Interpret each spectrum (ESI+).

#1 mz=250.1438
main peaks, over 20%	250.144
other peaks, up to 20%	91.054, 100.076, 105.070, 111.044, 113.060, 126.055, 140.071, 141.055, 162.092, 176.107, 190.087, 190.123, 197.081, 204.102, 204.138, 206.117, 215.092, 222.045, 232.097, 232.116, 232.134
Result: Ion formula C14H20NO3+; adduct and structure open. Estimated probability 1.00. Observed at 1.6 min.
Peak formulas, by exact mass: 91.054 C7H7+; 100.076 C5H10NO+; 105.070 C8H9+; 111.044 C6H7O2+; 113.060 C6H9O2+; 126.055 C6H8NO2+; 140.071 C7H10NO2+; 141.055 C7H9O3+; 162.092 C10H12NO+; 176.107 C11H14NO+; 190.087 C11H12NO2+; 190.123 C12H16NO+; 204.102 C12H14NO2+; 204.138 C13H18NO+; 206.117 C12H16NO2+; 250.144 C14H20NO3+ (precursor)

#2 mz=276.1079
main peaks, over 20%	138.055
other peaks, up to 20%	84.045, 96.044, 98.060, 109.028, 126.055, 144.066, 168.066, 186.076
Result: Likely N-Acetylmuramic Acid, CC(=O)NC1C(O)OC(CO)C(O)C1OC(C)C(=O)O (C11H19NO8, [M+H-H2O]+). Class: Organooxygen compounds. Estimated probability 0.77. Observed at 1.4 min.
Peak formulas, by exact mass: 96.044 C5H6NO+; 98.060 C5H8NO+; 126.055 C6H8NO2+; 138.055 C7H8NO2+; 144.066 C6H10NO3+; 168.066 C8H10NO3+; 186.076 C8H12NO4+
Structure candidates, most likely first: N-Acetylmuramic Acid, CC(=O)NC1C(O)OC(CO)C(O)C1OC(C)C(=O)O as [M+H-H2O]+ (0.77); CC(O)=NC1C2OCC(O2)C(O)C1OC(C)C(=O)O as [M+H]+ (0.13); none of these (0.10)

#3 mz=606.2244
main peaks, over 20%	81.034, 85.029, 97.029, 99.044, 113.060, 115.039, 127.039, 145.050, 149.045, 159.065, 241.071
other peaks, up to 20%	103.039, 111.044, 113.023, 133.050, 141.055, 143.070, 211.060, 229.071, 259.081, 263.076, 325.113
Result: C22H40NO18+; most likely C22H36O18 as [M+NH4]+. No structure assigned. Estimated probability 0.87. Observed at 1.0 min.
Peak formulas, by exact mass: 81.034 C5H5O+; 85.029 C4H5O2+; 97.029 C5H5O2+; 99.044 C5H7O2+; 103.039 C4H7O3+; 111.044 C6H7O2+; 113.023 C5H5O3+; 113.060 C6H9O2+; 115.039 C5H7O3+; 127.039 C6H7O3+; 133.050 C5H9O4+; 141.055 C7H9O3+; 143.070 C7H11O3+; 145.050 C6H9O4+; 149.045 C5H9O5+; 159.065 C7H11O4+; 211.060 C10H11O5+; 229.071 C10H13O6+; 241.071 C11H13O6+; 259.081 C11H15O7+; 263.076 C10H15O8+; 325.113 C12H21O10+

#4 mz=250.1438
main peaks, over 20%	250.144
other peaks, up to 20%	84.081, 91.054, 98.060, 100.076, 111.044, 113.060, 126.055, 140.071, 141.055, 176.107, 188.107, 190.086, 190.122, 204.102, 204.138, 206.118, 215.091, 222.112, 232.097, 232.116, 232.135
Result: Ion formula C14H20NO3+; adduct and structure open. Estimated probability 1.00. Observed at 1.3 min.
Peak formulas, by exact mass: 84.081 C5H10N+; 91.054 C7H7+; 98.060 C5H8NO+; 100.076 C5H10NO+; 111.044 C6H7O2+; 113.060 C6H9O2+; 126.055 C6H8NO2+; 140.071 C7H10NO2+; 141.055 C7H9O3+; 176.107 C11H14NO+; 188.107 C12H14NO+; 190.086 C11H12NO2+; 190.122 C12H16NO+; 204.102 C12H14NO2+; 204.138 C13H18NO+; 206.118 C12H16NO2+; 222.112 C12H16NO3+; 250.144 C14H20NO3+ (precursor)

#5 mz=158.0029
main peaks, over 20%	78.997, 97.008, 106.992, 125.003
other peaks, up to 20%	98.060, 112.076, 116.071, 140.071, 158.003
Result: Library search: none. No confident formula. Observed at 1.5 min.

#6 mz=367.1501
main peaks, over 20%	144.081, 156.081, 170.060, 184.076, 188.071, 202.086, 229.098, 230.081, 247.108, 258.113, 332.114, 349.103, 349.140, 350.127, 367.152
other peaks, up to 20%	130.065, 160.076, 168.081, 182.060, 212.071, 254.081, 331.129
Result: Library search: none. Formula candidates: C17H23N2O7+, score 0.92. If right, neutral C17H22N2O7, [M+H]+. Assuming C17H23N2O7+: fragments: 349.140 C17H21N2O6+, 332.114 C17H18NO6+, 331.129 C17H19N2O5+, 258.113 C15H16NO3+, 254.081 C15H12NO3+, 247.108 C13H15N2O3+, 230.081 C13H12NO3+, 229.098 C13H13N2O2+, 202.086 C12H12NO2+, 188.071 C11H10NO2+, 184.076 C12H10NO+, 182.060 C12H8NO+, 170.060 C11H8NO+, 168.081 C12H10N+, 160.076 C10H10NO+, 156.081 C11H10N+, 144.081 C10H10N+, 130.065 C9H8N+. Losses from the precursor: H2O to 349.140, H2O + NH3 to 332.114, 2 H2O to 331.129. Observed at 1.3 min.

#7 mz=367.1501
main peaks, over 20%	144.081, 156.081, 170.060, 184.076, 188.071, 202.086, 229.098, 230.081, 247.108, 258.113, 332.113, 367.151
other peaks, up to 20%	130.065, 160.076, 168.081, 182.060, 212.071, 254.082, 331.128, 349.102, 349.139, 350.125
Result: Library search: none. Formula candidates: C17H23N2O7+, score 0.92. If right, neutral C17H22N2O7, [M+H]+. Assuming C17H23N2O7+: assigned ions: 349.139 C17H21N2O6+, 332.113 C17H18NO6+, 331.128 C17H19N2O5+, 258.113 C15H16NO3+, 254.082 C15H12NO3+, 247.108 C13H15N2O3+, 230.081 C13H12NO3+, 229.098 C13H13N2O2+, 202.086 C12H12NO2+, 188.071 C11H10NO2+, 184.076 C12H10NO+, 182.060 C12H8NO+, 170.060 C11H8NO+, 168.081 C12H10N+, 160.076 C10H10NO+, 156.081 C11H10N+, 144.081 C10H10N+, 130.065 C9H8N+. Losses from the precursor: H2O to 349.139, H2O + NH3 to 332.113, 2 H2O to 331.128. Observed at 1.4 min.

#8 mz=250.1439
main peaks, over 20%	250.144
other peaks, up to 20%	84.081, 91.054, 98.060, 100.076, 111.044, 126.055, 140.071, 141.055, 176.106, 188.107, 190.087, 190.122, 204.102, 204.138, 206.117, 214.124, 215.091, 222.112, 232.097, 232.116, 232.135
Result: Ion formula C14H20NO3+; adduct and structure open. Estimated probability 1.00. Observed at 1.1 min.
Peak formulas, by exact mass: 84.081 C5H10N+; 91.054 C7H7+; 98.060 C5H8NO+; 100.076 C5H10NO+; 111.044 C6H7O2+; 126.055 C6H8NO2+; 140.071 C7H10NO2+; 141.055 C7H9O3+; 176.106 C11H14NO+; 188.107 C12H14NO+; 190.087 C11H12NO2+; 204.102 C12H14NO2+; 204.138 C13H18NO+; 206.117 C12H16NO2+; 222.112 C12H16NO3+; 250.144 C14H20NO3+ (precursor)

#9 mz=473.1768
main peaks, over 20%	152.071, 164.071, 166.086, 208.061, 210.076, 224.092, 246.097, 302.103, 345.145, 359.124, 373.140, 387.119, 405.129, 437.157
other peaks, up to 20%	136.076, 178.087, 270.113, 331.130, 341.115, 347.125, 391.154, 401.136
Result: Reads as calcium adduct ion (CaC16H35NO12+). Estimated probability 0.56. Observed at 1.2 min.

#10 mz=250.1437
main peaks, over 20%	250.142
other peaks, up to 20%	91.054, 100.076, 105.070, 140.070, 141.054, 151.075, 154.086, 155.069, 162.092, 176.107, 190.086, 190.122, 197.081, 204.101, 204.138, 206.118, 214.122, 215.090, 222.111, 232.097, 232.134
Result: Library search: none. No confident formula. Losses from the precursor: H2O to 232.134, CH2O2 to 204.138, C2H6O to 204.101, C2H4O2 to 190.122. Fragments with one fitting formula: 154.086 C8H12NO2+, 105.070 C8H9+, 100.076 C5H10NO+, 91.054 C7H7+. Observed at 1.7 min.

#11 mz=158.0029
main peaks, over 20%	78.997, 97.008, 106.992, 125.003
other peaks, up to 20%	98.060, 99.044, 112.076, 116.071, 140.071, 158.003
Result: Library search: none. No confident formula. Observed at 1.1 min.

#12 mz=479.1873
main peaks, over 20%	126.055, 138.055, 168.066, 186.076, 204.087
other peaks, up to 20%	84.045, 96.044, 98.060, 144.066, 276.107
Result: [M+H-H2O]+ of C19H32N2O13; probably (NAG)(NAM)-None, CC(=O)NC1C(OC2C(CO)OC(O)C(NC(C)=O)C2OC(C)C(=O)O)OC(CO)C(O)C1O or a near isomer. Class: Organooxygen compounds. Estimated probability 0.82. Observed at 1.6 min.
Peak formulas, by exact mass: 84.045 C4H6NO+; 98.060 C5H8NO+; 126.055 C6H8NO2+; 138.055 C7H8NO2+; 144.066 C6H10NO3+; 168.066 C8H10NO3+; 186.076 C8H12NO4+; 204.087 C8H14NO5+
Structure candidates, most likely first: (NAG)(NAM)-None, CC(=O)NC1C(OC2C(CO)OC(O)C(NC(C)=O)C2OC(C)C(=O)O)OC(CO)C(O)C1O as [M+H-H2O]+ (0.48); (NAG)(anNAM)-None, CC(=O)NC1C(OC2C3COC(O3)C(NC(C)=O)C2OC(C)C(=O)O)OC(CO)C(O)C1O as [M+H]+ (0.07); beta-MurNAc-(1->4)-GlcpNAc, CC(=O)NC1C(O)OC(CO)C(OC2OC(CO)C(O)C(OC(C)C(=O)O)C2NC(C)=O)C1O as [M+H-H2O]+ (0.07); CC(=O)NC1C(OC(=O)C(C)OC2C(O)C(CO)OC(O)C2NC(C)=O)OC(CO)C(O)C1O as [M+H-H2O]+ (0.03); none of these (0.35)

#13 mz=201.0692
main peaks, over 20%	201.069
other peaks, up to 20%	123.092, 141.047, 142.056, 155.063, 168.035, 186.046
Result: C8H13N2O2S+; most likely C8H12N2O2S as [M+H]+. No structure assigned. Estimated probability 0.87. Observed at 1.1 min.
Peak formulas, by exact mass: 123.092 C7H11N2+; 155.063 C7H11N2S+; 168.035 C7H8N2OS+•; 186.046 C7H10N2O2S+•; 201.069 C8H13N2O2S+ (precursor)

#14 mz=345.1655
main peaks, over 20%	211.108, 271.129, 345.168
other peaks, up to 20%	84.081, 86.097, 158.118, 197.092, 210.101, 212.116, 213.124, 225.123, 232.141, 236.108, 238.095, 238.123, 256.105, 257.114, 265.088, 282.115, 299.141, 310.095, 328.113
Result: C15H25N2O7+; most likely C15H24N2O7 as [M+H]+. No structure assigned. Estimated probability 0.84. Observed at 1.6 min.
Peak formulas, by exact mass: 84.081 C5H10N+; 86.097 C5H12N+; 158.118 C8H16NO2+; 197.092 C9H13N2O3+; 211.108 C10H15N2O3+; 212.116 C10H16N2O3+•; 213.124 C10H17N2O3+; 225.123 C11H17N2O3+; 256.105 C11H16N2O5+•; 271.129 C12H19N2O5+; 345.168 C15H25N2O7+ (precursor)

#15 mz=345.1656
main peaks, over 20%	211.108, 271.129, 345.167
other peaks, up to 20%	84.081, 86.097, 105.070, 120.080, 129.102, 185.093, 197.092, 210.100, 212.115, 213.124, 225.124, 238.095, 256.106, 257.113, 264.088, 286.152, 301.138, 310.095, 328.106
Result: C15H25N2O7+; most likely C15H24N2O7 as [M+H]+. No structure assigned. Class: Carboxylic acids and derivatives. Estimated probability 0.86. Observed at 1.8 min.
Peak formulas, by exact mass: 86.097 C5H12N+; 129.102 C6H13N2O+; 197.092 C9H13N2O3+; 211.108 C10H15N2O3+; 212.115 C10H16N2O3+•; 225.124 C11H17N2O3+; 256.106 C11H16N2O5+•; 271.129 C12H19N2O5+; 345.167 C15H25N2O7+ (precursor)

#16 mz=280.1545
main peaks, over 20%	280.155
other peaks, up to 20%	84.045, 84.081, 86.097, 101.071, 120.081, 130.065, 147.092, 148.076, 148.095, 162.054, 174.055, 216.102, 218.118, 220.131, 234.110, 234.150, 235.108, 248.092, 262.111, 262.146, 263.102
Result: Tentative composition C15H22NO4+. Observed at 1.2 min.

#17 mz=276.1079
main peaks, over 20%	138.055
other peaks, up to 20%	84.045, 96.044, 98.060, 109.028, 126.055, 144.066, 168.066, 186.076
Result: Likely N-Acetylmuramic Acid, CC(=O)NC1C(O)OC(CO)C(O)C1OC(C)C(=O)O (C11H19NO8, [M+H-H2O]+). Class: Organooxygen compounds. Estimated probability 0.77. Observed at 1.2 min.
Peak formulas, by exact mass: 96.044 C5H6NO+; 98.060 C5H8NO+; 126.055 C6H8NO2+; 138.055 C7H8NO2+; 144.066 C6H10NO3+; 168.066 C8H10NO3+; 186.076 C8H12NO4+
Structure candidates, most likely first: N-Acetylmuramic Acid, CC(=O)NC1C(O)OC(CO)C(O)C1OC(C)C(=O)O as [M+H-H2O]+ (0.77); CC(O)=NC1C2OCC(O2)C(O)C1OC(C)C(=O)O as [M+H]+ (0.13); none of these (0.10)

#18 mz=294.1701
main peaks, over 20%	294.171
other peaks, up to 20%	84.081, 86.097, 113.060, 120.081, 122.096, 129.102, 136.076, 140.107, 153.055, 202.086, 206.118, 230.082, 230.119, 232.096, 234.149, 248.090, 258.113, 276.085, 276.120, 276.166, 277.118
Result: Ion formula C16H24NO4+; adduct and structure open. A better scan would help confirm this. Estimated probability 0.93. Observed at 1.8 min.
Peak formulas, by exact mass: 84.081 C5H10N+; 86.097 C5H12N+; 113.060 C6H9O2+; 120.081 C8H10N+; 122.096 C8H12N+; 136.076 C8H10NO+; 140.107 C8H14NO+; 153.055 C8H9O3+; 206.118 C12H16NO2+; 232.096 C13H14NO3+; 234.149 C14H20NO2+; 294.171 C16H24NO4+ (precursor)

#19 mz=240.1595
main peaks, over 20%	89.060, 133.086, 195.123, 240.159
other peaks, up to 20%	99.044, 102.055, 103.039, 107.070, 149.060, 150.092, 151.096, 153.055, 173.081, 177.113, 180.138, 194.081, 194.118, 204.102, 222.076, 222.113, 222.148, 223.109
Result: Ion formula C13H22NO3+; adduct and structure open. A better scan would help confirm this. Estimated probability 0.98. Observed at 1.8 min.
Peak formulas, by exact mass: 99.044 C5H7O2+; 103.039 C4H7O3+; 107.070 C4H11O3+; 180.138 C11H18NO+; 194.118 C11H16NO2+; 240.159 C13H22NO3+ (precursor)

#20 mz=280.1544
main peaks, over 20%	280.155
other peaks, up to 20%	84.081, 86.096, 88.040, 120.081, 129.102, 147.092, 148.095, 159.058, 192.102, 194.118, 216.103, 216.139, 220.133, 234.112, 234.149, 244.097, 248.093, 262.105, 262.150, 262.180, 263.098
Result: Tentative composition C15H22NO4+. Estimated probability 0.79. Observed at 1.5 min.
Peak formulas, by exact mass: 84.081 C5H10N+; 86.096 C5H12N+; 88.040 C3H6NO2+; 120.081 C8H10N+; 192.102 C11H14NO2+; 194.118 C11H16NO2+; 216.103 C13H14NO2+; 216.139 C14H18NO+; 220.133 C13H18NO2+; 234.149 C14H20NO2+; 280.155 C15H22NO4+ (precursor)

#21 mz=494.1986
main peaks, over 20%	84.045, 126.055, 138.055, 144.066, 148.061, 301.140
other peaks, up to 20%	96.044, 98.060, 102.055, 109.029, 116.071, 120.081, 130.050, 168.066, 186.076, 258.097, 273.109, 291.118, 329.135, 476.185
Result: [M+H]+ of C19H31N3O12; a weak lead is CC(=O)NC1C(O)OC(CO)C(O)C1OC(C)C(=O)NC(C)C(=O)NC(CCC(=O)O)C(=O)O or something close to it. Estimated probability 0.59. Observed at 1.4 min.
Peak formulas, by exact mass: 84.045 C4H6NO+; 96.044 C5H6NO+; 98.060 C5H8NO+; 102.055 C4H8NO2+; 116.071 C5H10NO2+; 126.055 C6H8NO2+; 130.050 C5H8NO3+; 138.055 C7H8NO2+; 144.066 C6H10NO3+; 148.061 C5H10NO4+; 168.066 C8H10NO3+; 186.076 C8H12NO4+; 291.118 C11H19N2O7+; 301.140 C13H21N2O6+; 329.135 C14H21N2O7+
Structure candidates for C19H31N3O12 [M+H]+, most likely first: CC(=O)NC1C(O)OC(CO)C(O)C1OC(C)C(=O)NC(C)C(=O)NC(CCC(=O)O)C(=O)O (0.59); none of these (0.41)

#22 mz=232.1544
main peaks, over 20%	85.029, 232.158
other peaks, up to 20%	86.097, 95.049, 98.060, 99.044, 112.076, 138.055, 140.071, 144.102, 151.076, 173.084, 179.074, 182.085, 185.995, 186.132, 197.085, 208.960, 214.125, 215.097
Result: Ion formula C11H22NO4+; adduct and structure open. A better scan would help confirm this. Estimated probability 0.96. Observed at 1.8 min.
Peak formulas, by exact mass: 85.029 C4H5O2+; 99.044 C5H7O2+

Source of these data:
Source given for the study: environmental samples
MS platform: Q Exactive
Study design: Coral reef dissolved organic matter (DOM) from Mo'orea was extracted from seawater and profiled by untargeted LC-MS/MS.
Material: seawater DOM (PPL extract)
Method: Q Exactive LC-MS/MS, PPL extract
Setting: coral reef, Mo'orea
Project: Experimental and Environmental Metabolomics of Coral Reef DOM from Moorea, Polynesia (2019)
